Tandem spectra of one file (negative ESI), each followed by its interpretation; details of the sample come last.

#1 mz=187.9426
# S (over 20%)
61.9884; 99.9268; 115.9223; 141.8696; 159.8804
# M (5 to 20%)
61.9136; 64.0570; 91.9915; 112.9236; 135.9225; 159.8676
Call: Reads as inorganic or metal-containing ion. Eluted at 10.3 min. CE 53.

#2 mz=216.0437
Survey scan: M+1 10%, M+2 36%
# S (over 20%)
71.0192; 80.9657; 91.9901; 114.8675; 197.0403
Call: Ion formula probably C9H11ClNO3-. This ion alone may not settle the call. Much of the strong signal is not assigned to this ion. Eluted at 9.9 min. CE 53.

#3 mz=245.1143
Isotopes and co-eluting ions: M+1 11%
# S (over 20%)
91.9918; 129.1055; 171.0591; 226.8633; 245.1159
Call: Composition C10H17N2O5-; not identified further. This scan alone may not settle the call. Eluted at 10.0 min. CE 53.

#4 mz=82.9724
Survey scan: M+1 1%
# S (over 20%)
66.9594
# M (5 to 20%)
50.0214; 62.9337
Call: Reads as inorganic or metal-containing ion. This scan alone may not settle the call. Eluted at 10.4 min. CE 53.

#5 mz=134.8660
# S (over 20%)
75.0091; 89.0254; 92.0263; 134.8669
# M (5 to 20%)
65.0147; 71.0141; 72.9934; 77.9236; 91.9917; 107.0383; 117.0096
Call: No confident formula. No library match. The spectrum may be mixed. Eluted at 10.1 min. CE 53.

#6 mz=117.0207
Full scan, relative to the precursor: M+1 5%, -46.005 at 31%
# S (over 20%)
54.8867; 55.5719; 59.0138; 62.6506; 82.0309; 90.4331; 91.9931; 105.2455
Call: Ion formula probably C5HN4-. This ion alone may not settle the call. Much of the strong signal is not assigned to this ion. Eluted at 9.9 min. CE 53.

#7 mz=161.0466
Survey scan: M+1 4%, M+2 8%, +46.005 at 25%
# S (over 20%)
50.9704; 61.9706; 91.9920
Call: Ion formula probably C7H5N4O-. This ion alone may not settle the call. Eluted at 9.9 min. CE 53.

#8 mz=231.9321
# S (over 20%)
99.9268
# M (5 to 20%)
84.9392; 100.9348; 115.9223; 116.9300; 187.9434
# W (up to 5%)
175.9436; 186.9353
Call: Reads as inorganic or metal-containing ion. Eluted at 10.2 min. CE 53.

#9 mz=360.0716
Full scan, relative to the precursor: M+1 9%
# S (over 20%)
78.9594 [O3P-]; 107.0376; 134.0487
# M (5 to 20%)
91.9917; 92.0263; 110.9866; 360.0721 [C11H15N5O7P- (precursor)]
# W (up to 5%)
65.0145
Call: Tentatively COP(=O)(O)OCC1OC(n2cnc3c(N)ncnc32)C(O)C1O (C11H16N5O7P, [M-H]-). Eluted at 10.2 min. CE 53.
Candidates for C11H16N5O7P [M-H]-, with the chance of each: COP(=O)(O)OCC1OC(n2cnc3c(N)ncnc32)C(O)C1O (0.68); COP(=O)(O)OC1C(CO)OC(n2cnc3c(N)ncnc32)C1O (0.07); 2'-O-methyladenosine 5'-monophosphate, COC1C(O)C(COP(=O)(O)O)OC1n1cnc2c(N)ncnc21 (0.03); not listed (0.22)

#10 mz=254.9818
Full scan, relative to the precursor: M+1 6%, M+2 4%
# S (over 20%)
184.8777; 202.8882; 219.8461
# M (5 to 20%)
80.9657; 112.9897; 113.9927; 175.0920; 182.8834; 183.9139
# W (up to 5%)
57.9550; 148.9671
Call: Reads as inorganic or metal-containing ion. Eluted at 10.3 min. CE 53.

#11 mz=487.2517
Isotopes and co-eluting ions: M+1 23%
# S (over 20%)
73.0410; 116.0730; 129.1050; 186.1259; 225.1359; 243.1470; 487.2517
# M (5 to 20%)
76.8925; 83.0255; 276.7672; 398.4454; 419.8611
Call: Low-mass fragments fit 83.0255 C3H3N2O-, 73.0410 C2H5N2O-. No confident formula. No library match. Eluted at 10.2 min. CE 53.

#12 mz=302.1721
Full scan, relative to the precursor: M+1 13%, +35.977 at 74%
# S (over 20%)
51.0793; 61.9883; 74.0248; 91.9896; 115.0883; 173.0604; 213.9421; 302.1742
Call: Low-mass fragments fit 115.0883 C5H11N2O-, 74.0248 C2H4NO2-. Commonly read as 74.0248 (glycinate), though other structures fit. No confident formula. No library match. Eluted at 10.1 min. CE 53.

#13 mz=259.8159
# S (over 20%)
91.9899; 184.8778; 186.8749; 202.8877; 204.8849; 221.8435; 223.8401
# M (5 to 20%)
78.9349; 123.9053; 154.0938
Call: Reads as inorganic or metal-containing ion. Eluted at 10.3 min. CE 53.

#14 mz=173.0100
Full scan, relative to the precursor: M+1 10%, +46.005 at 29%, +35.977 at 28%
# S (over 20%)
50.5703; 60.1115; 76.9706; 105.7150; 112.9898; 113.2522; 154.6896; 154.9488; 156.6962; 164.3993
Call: Reads as inorganic or metal-containing ion. Eluted at 10.0 min. CE 53.

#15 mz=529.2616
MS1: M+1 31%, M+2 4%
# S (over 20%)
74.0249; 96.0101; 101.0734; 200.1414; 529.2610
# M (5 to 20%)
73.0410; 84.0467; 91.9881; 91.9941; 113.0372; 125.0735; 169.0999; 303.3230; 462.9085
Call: Low-mass fragments fit 74.0249 C2H4NO2-, 73.0410 C2H5N2O-. Commonly read as 74.0249 (glycinate), though other structures fit. No confident formula. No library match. Eluted at 9.9 min. CE 53.

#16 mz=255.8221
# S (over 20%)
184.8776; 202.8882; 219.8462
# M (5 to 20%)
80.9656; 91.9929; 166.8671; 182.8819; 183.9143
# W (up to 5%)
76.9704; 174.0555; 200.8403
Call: Reads as inorganic or metal-containing ion. Eluted at 10.3 min. CE 53.

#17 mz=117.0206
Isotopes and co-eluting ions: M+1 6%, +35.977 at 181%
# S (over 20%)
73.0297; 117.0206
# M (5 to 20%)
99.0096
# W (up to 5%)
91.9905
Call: Composition C5HN4-; not identified further. This ion alone may not settle the call. Eluted at 10.3 min. CE 53.

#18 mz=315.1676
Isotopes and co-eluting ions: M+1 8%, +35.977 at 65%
# S (over 20%)
64.8934; 73.0410 [C2H5N2O-]; 73.1033 [C5H13-]; 74.0251 [C2H4NO2-]; 88.0413 [C3H6NO2-]; 115.0893; 129.1052; 135.0772 [C4H11N2O3-]; 137.0144; 249.1206 [C8H17N4O5- loss of C5H6]; 287.1120; 315.1690 [C13H23N4O5- (precursor)]
# M (5 to 20%)
87.0575
Call: Likely formula C13H24N4O5 ([M-H]-, ion C13H23N4O5-). This scan alone may not settle the call. Eluted at 10.1 min. CE 53.

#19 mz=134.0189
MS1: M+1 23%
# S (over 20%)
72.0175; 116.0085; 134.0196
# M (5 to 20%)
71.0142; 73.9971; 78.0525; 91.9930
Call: Ion formula probably C5HN4O-. What was isolated is the M+1 isotope of that ion. Eluted at 9.9 min. CE 53.

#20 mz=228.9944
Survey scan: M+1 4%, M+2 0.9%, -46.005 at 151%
# S (over 20%)
68.9958 [CF3-]; 112.9871
# M (5 to 20%)
182.9897 [C3HF6O2- loss of CH2O2]
Call: Ion formula probably C4H3F6O4-. Eluted at 10.0 min. CE 53.

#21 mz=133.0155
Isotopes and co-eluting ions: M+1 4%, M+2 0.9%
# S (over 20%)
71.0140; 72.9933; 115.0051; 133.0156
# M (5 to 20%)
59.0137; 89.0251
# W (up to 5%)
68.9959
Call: Ion formula probably C5HN4O-. This scan alone may not settle the call. Eluted at 10.3 min. CE 53.

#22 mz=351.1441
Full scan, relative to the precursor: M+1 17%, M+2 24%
# S (over 20%)
61.9884; 78.9247; 88.0411 [C3H6NO2-]; 91.9888; 129.1051; 214.1566 [C10H20N3O2-]; 289.0920; 315.1691
Call: Ion formula probably C13H24ClN4O5-. Eluted at 10.2 min. CE 53.

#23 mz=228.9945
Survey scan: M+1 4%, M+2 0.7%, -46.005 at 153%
# S (over 20%)
68.9957 [CF3-]; 69.9992; 97.9323
# M (5 to 20%)
65.0594; 72.0183; 112.9873
Call: Composition C4H3F6O4-; not identified further. Likely class: Organooxygen compounds. This scan alone may not settle the call. Eluted at 10.2 min. CE 53.

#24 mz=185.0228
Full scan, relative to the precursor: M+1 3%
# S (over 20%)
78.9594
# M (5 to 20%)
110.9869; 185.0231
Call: Reads as inorganic or metal-containing ion. Eluted at 10.3 min. CE 53.

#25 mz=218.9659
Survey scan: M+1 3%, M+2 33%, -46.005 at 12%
# S (over 20%)
68.9959 [CF3-]; 112.9871; 154.9484
# M (5 to 20%)
86.0535; 125.9850
Call: Ion formula probably C3H2ClF6O2-. Eluted at 10.2 min. CE 53.

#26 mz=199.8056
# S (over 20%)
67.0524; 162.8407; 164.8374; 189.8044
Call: Reads as inorganic or metal-containing ion. Eluted at 10.1 min. CE 53.

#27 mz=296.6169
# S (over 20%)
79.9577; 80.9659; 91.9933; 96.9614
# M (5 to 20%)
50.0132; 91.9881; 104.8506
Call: Reads as inorganic or metal-containing ion. Eluted at 10.3 min. CE 53.

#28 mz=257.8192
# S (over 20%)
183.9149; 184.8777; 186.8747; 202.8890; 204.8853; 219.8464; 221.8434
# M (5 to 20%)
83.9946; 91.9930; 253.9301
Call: Reads as inorganic or metal-containing ion. Eluted at 10.3 min. CE 53.

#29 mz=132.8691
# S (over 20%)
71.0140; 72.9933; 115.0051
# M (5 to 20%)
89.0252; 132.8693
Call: No confident formula. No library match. The spectrum may be mixed. Eluted at 10.0 min. CE 53.

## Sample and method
Source: Mus musculus
Instrument: Thermo Q Exactive Orbitrap
Run details: time: 4 h after injection; dose: 3 µg per mouse; material: duodenum intestinal content; treatment: intracerebroventricular leptin; treatment group: Leptin; chromatography: HILIC; Merck SeQuant ZIC-HILIC (150 x 2.1 mm, 5 µm)
Dataset: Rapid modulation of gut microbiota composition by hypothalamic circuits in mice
